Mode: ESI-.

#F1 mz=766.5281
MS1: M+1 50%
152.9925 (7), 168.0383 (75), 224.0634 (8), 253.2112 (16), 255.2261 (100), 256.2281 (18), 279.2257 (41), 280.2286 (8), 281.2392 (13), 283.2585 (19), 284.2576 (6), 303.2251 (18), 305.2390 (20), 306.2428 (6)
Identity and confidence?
Ion formula C43H77NO8P-; adduct and structure open. Retention time: 2.1 min. Collision energy 59.

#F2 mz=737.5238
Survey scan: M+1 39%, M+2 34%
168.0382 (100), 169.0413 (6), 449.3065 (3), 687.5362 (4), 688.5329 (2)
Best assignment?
Ion formula probably C39H77ClN2O6P-. What was isolated is the M+2 isotope of that ion. Retention time: 2.2 min. Collision energy 57.

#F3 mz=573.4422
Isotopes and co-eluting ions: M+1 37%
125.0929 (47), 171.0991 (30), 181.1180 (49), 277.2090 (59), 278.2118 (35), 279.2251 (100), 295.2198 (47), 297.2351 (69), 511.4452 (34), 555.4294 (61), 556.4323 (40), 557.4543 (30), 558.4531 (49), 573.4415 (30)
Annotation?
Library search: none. No confident formula. Losses from the precursor: H2O to 555.4294. Retention time: 2.2 min. Collision energy 43.

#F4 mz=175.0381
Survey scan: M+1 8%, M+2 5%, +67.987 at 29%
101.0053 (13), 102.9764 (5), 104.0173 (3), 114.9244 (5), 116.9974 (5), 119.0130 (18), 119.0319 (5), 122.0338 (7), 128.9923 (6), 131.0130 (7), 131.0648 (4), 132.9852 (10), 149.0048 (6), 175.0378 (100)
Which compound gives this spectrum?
Ion formula probably C10H7O3-. A better scan would help confirm this. Retention time: 2.3 min. Collision energy 12.

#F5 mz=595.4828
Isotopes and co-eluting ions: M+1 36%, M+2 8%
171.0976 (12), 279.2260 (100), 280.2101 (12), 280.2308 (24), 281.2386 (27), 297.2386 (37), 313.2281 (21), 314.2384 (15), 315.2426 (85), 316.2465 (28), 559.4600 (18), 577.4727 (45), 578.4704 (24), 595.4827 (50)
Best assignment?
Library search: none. No confident formula. Losses from the precursor: H2O to 577.4727, 2 H2O to 559.4600. Retention time: 2.4 min. Collision energy 45.

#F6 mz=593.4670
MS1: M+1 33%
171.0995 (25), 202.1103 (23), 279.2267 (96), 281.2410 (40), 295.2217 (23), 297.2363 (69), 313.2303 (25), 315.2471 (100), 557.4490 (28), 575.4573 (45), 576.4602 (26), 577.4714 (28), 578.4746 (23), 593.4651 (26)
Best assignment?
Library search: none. No confident formula. Losses from the precursor: H2O to 575.4573. Retention time: 2.7 min. Collision energy 45.

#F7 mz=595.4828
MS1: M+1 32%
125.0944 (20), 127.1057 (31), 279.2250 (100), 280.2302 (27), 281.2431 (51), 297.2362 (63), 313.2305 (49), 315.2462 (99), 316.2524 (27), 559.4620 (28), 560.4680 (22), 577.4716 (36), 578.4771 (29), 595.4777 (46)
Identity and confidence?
Possibly a dimer of the ion at 297.2362. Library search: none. No confident formula. Losses from the precursor: H2O to 577.4716, 2 H2O to 559.4620. Retention time: 2.8 min. Collision energy 45.

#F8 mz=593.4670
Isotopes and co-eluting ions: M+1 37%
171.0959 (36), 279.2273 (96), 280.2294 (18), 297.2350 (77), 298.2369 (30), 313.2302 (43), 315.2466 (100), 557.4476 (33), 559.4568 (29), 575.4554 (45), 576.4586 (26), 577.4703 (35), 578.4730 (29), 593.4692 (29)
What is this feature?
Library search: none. No confident formula. Losses from the precursor: H2O to 575.4554, 2 H2O to 557.4476. Retention time: 2.8 min. Collision energy 45.

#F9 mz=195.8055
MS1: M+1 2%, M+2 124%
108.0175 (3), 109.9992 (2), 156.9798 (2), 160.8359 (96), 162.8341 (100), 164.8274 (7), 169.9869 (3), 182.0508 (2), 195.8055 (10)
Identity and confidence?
Likely inorganic or metal-containing ion. Retention time: 2.9 min. Collision energy 13.2.

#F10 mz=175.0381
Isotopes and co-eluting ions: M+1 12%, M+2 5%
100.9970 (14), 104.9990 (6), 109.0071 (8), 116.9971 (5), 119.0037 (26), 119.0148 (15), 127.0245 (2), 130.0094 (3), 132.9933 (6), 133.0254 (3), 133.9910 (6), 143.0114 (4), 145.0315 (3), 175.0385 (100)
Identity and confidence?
Ion formula probably C10H7O3-. A better scan would help confirm this. Retention time: 2.9 min. Collision energy 12.

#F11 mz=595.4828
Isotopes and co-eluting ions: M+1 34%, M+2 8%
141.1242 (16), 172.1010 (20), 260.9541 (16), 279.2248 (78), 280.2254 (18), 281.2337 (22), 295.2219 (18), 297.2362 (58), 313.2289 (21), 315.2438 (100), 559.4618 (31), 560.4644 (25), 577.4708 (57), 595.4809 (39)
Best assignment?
Possibly a dimer of the ion at 297.2362. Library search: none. No confident formula. Losses from the precursor: H2O to 577.4708, 2 H2O to 559.4618. Retention time: 3.0 min. Collision energy 45.

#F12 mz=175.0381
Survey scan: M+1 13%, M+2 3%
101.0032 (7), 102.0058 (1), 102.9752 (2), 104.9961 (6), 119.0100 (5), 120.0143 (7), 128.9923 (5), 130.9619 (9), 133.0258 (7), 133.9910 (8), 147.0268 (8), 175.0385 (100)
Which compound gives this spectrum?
Ion formula probably C10H7O3-. A better scan would help confirm this. Retention time: 3.1 min. Collision energy 12.

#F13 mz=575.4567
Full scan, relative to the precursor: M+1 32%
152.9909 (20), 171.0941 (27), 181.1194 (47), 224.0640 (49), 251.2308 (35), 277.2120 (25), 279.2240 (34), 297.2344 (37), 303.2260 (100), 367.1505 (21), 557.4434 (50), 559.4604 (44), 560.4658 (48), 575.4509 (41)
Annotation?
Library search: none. No confident formula. Losses from the precursor: H2O to 557.4434. Retention time: 3.1 min. Collision energy 44.

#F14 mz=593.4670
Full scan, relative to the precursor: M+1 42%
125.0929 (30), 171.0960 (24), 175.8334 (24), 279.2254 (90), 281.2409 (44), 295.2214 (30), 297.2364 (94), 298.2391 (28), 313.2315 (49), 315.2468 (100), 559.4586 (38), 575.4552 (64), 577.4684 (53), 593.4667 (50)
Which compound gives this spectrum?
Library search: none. No confident formula. Losses from the precursor: H2O to 575.4552. Retention time: 3.2 min. Collision energy 45.

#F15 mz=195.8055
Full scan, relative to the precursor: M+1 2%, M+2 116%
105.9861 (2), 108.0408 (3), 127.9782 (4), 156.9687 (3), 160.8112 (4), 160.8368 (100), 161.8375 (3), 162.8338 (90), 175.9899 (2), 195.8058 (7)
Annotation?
Likely inorganic or metal-containing ion. Retention time: 3.2 min. Collision energy 13.2.

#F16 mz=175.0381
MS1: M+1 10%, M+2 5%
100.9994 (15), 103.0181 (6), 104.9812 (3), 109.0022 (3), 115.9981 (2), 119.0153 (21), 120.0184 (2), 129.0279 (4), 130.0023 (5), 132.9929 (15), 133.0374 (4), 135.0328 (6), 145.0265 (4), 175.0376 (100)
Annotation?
Probably not a sample metabolite as such: calcium adduct ion, CaC4H11N2O3-. A better scan would help confirm this. Retention time: 3.2 min. Collision energy 12.

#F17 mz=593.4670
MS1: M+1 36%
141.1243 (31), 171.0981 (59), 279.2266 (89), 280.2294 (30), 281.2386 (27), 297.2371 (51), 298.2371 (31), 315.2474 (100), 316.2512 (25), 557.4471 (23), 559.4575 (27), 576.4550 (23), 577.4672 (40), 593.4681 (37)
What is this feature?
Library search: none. No confident formula. Losses from the precursor: 2 H2O to 557.4471. Retention time: 3.3 min. Collision energy 45.

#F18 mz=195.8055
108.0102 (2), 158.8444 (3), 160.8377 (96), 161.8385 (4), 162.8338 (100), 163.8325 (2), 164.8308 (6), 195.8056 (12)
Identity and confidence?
Likely inorganic or metal-containing ion. Retention time: 3.5 min. Collision energy 13.2.

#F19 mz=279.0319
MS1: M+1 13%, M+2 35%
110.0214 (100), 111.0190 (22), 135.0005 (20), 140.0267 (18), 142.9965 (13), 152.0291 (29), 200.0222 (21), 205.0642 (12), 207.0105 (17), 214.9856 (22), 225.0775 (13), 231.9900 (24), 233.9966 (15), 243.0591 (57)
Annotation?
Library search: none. No confident formula. Small ions: 142.9965 C5H3O5-, 111.0190 C4H3N2O2-. Retention time: 3.6 min. Collision energy 20.

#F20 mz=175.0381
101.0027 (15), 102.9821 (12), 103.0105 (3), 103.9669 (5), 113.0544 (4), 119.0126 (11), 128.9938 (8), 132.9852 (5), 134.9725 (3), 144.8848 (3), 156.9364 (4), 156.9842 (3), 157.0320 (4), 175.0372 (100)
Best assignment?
Ion formula probably C10H7O3-. A better scan would help confirm this. Retention time: 3.6 min. Collision energy 12.

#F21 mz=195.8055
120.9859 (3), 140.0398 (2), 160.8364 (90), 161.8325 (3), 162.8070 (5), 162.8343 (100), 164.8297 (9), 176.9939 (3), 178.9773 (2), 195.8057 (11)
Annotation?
Likely inorganic or metal-containing ion. Retention time: 3.7 min. Collision energy 13.2.

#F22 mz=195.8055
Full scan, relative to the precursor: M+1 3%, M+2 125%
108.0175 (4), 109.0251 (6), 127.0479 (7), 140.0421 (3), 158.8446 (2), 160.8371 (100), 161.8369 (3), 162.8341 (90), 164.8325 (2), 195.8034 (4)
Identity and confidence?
Likely inorganic or metal-containing ion. Retention time: 3.9 min. Collision energy 13.2.

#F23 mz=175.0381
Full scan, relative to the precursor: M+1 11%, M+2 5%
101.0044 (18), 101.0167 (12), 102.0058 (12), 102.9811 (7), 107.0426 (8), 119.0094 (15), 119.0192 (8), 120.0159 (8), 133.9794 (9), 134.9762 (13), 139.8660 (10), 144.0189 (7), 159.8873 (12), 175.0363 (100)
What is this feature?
Probably not a sample metabolite as such: calcium adduct ion, CaC4H11N2O3-. A better scan would help confirm this. Retention time: 3.9 min. Collision energy 12.

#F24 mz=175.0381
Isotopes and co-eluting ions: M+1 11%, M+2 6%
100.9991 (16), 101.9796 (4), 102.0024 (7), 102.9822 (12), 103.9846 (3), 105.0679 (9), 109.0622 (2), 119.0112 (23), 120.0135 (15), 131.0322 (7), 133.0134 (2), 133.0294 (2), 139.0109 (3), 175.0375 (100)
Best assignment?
Probably not a sample metabolite as such: calcium adduct ion, CaC4H11N2O3-. A better scan would help confirm this. Retention time: 4.1 min. Collision energy 12.

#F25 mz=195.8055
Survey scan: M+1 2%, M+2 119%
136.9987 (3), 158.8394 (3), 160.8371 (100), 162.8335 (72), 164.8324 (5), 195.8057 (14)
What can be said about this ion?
Likely inorganic or metal-containing ion. Retention time: 4.2 min. Collision energy 13.2.

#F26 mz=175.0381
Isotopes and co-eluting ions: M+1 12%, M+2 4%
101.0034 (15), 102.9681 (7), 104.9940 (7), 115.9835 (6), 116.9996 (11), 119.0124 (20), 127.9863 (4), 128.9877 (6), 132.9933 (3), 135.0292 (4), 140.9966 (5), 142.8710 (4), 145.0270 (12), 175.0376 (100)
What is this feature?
Probably not a sample metabolite as such: calcium adduct ion, CaC4H11N2O3-. A better scan would help confirm this. Retention time: 4.2 min. Collision energy 12.

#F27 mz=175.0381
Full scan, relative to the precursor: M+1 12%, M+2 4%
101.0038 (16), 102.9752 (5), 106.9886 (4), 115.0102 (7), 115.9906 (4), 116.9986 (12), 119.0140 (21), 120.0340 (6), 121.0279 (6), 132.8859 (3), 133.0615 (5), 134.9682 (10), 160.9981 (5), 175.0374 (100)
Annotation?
Probably not a sample metabolite as such: calcium adduct ion, CaC4H11N2O3-. A better scan would help confirm this. Retention time: 4.5 min. Collision energy 12.

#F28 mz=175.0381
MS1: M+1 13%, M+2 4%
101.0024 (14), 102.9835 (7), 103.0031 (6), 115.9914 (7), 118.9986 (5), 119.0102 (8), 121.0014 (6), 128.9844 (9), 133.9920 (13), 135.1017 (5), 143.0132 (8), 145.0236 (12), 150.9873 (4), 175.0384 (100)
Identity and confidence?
Ion formula probably C10H7O3-. A better scan would help confirm this. Retention time: 4.8 min. Collision energy 12.

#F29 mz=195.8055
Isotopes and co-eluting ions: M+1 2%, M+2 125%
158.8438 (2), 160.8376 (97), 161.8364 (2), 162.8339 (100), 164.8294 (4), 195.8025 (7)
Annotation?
Likely inorganic or metal-containing ion. Retention time: 5.0 min. Collision energy 13.2.

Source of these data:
Organism or sample type: Homo sapiens
Mass spectrometer: Agilent 6550 QTOF
Study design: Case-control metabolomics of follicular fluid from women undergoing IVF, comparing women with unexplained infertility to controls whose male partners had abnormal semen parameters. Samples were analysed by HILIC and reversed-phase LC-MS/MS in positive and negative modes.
Material: follicular fluid
Method: HILIC negative mode
Sample: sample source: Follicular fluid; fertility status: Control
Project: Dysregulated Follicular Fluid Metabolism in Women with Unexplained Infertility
